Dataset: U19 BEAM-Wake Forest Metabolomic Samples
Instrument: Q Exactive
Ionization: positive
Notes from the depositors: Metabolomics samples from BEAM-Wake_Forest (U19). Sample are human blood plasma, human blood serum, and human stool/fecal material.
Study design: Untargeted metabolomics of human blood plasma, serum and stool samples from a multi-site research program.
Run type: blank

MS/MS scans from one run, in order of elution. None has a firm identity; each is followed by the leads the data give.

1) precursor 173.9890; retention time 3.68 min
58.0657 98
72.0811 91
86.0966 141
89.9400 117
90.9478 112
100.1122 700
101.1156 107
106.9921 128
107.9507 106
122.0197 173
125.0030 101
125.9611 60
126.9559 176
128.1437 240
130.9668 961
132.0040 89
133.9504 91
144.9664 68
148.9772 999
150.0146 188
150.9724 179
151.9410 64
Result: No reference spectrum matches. No formula scored well.

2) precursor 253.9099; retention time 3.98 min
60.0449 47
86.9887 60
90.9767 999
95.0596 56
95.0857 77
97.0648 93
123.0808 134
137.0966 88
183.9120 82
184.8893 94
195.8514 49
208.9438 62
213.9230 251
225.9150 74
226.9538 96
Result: Reads as inorganic or metal-containing ion.

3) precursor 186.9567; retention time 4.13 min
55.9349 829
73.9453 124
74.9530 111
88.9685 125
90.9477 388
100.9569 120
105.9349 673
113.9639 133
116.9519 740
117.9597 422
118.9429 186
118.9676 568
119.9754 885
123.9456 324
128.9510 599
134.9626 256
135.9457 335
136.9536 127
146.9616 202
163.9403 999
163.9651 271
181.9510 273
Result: Reads as inorganic or metal-containing ion.

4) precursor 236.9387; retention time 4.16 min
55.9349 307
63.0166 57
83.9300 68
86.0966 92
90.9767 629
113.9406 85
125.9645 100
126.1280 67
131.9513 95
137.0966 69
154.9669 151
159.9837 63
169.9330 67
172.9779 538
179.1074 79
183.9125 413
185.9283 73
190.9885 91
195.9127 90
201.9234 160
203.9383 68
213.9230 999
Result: Reads as inorganic or metal-containing ion.

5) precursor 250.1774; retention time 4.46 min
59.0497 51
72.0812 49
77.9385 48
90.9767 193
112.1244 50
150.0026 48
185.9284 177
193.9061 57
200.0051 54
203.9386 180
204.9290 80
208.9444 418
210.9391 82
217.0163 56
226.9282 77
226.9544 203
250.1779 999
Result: Reads as inorganic or metal-containing ion.

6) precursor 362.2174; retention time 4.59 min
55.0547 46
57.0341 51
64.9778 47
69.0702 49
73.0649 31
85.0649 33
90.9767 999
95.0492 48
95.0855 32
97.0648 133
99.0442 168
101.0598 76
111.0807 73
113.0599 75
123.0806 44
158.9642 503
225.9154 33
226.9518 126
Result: Best ion formula, uncertain: C17H32NO7+. A better scan would help confirm this. Much of the strong signal is not assigned to this ion.

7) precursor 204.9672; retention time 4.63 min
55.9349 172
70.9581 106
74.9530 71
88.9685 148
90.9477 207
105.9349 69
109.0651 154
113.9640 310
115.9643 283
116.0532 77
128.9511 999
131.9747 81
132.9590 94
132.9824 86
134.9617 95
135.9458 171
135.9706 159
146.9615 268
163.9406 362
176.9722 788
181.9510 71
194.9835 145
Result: Reads as inorganic or metal-containing ion.

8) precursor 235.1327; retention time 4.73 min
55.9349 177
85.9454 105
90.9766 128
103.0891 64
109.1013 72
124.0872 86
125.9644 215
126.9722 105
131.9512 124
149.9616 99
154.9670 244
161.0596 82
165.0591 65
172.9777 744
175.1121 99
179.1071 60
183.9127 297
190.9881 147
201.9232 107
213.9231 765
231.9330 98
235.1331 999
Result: Best ion formula, uncertain: C14H19O3+. A better scan would help confirm this. Much of the strong signal is not assigned to this ion.

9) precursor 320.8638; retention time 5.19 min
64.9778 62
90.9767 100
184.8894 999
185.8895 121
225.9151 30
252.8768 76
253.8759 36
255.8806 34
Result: Reads as inorganic or metal-containing ion.

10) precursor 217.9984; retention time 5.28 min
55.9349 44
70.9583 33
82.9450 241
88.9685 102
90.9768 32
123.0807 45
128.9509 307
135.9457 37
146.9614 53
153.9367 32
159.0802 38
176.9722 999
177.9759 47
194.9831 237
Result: Reads as inorganic or metal-containing ion.

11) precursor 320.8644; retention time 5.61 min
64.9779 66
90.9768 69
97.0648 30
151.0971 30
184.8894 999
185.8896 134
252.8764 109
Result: Reads as inorganic or metal-containing ion.

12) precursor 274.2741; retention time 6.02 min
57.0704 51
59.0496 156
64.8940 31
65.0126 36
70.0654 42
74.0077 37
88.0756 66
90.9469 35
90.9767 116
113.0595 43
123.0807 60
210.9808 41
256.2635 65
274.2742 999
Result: Ion formula C16H36NO2+; adduct and structure open.

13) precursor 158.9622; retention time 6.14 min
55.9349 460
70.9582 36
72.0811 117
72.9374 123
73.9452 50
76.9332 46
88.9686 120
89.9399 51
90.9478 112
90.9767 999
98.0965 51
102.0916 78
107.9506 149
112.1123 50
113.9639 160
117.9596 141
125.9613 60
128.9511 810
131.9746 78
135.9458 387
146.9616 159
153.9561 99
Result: Reads as inorganic or metal-containing ion.

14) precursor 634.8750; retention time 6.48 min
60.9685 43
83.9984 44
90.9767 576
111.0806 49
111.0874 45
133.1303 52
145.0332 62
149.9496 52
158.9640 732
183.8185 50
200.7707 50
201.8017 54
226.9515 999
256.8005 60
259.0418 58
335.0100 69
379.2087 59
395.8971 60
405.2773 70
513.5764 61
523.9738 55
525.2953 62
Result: Reads as inorganic or metal-containing ion.

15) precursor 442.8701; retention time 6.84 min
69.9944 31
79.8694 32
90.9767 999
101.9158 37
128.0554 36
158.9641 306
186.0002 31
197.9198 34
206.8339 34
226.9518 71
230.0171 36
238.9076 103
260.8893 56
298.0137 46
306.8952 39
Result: Reads as inorganic or metal-containing ion.

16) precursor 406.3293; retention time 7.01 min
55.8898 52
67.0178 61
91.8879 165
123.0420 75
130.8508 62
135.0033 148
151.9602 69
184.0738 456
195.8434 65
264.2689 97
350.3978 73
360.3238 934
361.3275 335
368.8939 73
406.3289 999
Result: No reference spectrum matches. No formula scored well. Losses from the precursor: CH2O2 to 360.3238.

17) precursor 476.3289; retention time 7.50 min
57.0704 91 C4H9+
59.0541 41
73.8849 44
76.9153 42
91.8892 88
196.9215 45
200.0987 58
205.0444 65
220.0979 50
235.0520 326 C12H12O3P+
291.1144 592 C16H20O3P+
292.1177 116
299.0154 55
311.9970 49
347.1772 999 C20H28O3P+
348.1807 214
352.3103 56
403.2397 360 C24H36O3P+ (loss of C4H11N)
404.2420 109
459.3029 116 C28H44O3P+ (loss of NH3)
460.3042 76
Result: [M+NH4]+ of C28H43O3P; best candidate, uncertain: bis(2,4-ditert-butylphenyl) hydrogen phosphite, CC(C)(C)c1ccc(OP(O)Oc2ccc(C(C)(C)C)cc2C(C)(C)C)c(C(C)(C)C)c1. Likely class: Benzene and substituted derivatives.
Candidates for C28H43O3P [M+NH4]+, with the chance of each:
bis(2,4-ditert-butylphenyl) hydrogen phosphite, CC(C)(C)c1ccc(OP(O)Oc2ccc(C(C)(C)C)cc2C(C)(C)C)c(C(C)(C)C)c1: 0.58
none of these: 0.42

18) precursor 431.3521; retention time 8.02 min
57.0704 161 C4H9+
71.0859 152 C5H11+
83.0857 77 C6H11+
85.1014 114 C6H13+
90.9767 279
95.0858 85 C7H11+
109.1015 105 C8H13+
119.0858 83 C9H11+
137.0603 97 C8H9O2+
151.0755 200 C9H11O2+
158.9642 143
165.0547 117 C9H9O3+
165.0909 112 C10H13O2+
167.0704 999 C9H11O3+
168.0735 90
177.0913 79 C11H13O2+
189.0910 71 C12H13O2+
193.0867 141 C11H13O3+
203.1071 82 C13H15O2+
207.1024 148 C12H15O3+
226.9523 224
431.3524 221 C28H47O3+ precursor
Result: Best ion formula, uncertain: C28H47O3+.
Candidates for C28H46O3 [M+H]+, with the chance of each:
CC(=CCC1=C(O)C(C)=C(C)C(=O)C1=O)CCCC(C)CCCC(C)CCCC(C)C: 0.28
CC1=C(C)C2=C(CCC(C)(CCCC(C)CCCC(C)CCCC(C)C)O2)C(=O)C1=O: 0.16
COC1=C(CC=C(C)CCCC(C)CCCC(C)CCCC(C)C)C(=O)C(C)=CC1=O: 0.04
none of these: 0.52

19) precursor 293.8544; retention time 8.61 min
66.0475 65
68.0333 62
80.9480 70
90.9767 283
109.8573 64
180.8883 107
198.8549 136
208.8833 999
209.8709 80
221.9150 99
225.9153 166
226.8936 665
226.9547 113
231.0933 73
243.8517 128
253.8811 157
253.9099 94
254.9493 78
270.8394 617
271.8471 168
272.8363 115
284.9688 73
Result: Reads as inorganic or metal-containing ion.

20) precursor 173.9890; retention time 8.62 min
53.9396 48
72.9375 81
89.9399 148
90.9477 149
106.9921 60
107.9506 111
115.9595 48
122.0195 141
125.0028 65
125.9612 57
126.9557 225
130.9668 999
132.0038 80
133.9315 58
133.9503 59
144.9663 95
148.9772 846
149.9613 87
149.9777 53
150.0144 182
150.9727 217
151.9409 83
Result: Reads as inorganic or metal-containing ion. A better scan would help confirm this.

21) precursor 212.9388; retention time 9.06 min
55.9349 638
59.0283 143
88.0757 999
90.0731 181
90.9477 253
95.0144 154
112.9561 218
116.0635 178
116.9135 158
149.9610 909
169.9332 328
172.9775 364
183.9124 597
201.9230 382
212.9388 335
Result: Reads as inorganic or metal-containing ion.

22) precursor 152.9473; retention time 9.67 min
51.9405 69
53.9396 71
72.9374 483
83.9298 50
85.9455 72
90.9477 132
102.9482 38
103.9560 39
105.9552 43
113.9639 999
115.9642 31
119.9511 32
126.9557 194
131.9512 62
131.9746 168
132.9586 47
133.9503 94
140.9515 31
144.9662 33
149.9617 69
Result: Reads as inorganic or metal-containing ion.

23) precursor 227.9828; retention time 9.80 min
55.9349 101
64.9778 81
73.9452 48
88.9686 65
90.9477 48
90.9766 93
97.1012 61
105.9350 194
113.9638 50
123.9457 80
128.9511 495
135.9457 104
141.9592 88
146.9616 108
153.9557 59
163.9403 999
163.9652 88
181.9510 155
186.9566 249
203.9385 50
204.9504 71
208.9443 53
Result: Reads as inorganic or metal-containing ion.

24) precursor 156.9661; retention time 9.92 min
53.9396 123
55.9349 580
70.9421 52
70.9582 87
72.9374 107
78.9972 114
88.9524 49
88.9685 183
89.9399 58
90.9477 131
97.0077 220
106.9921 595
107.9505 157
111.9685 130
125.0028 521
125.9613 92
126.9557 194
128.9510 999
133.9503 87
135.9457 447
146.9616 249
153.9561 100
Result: Reads as inorganic or metal-containing ion.
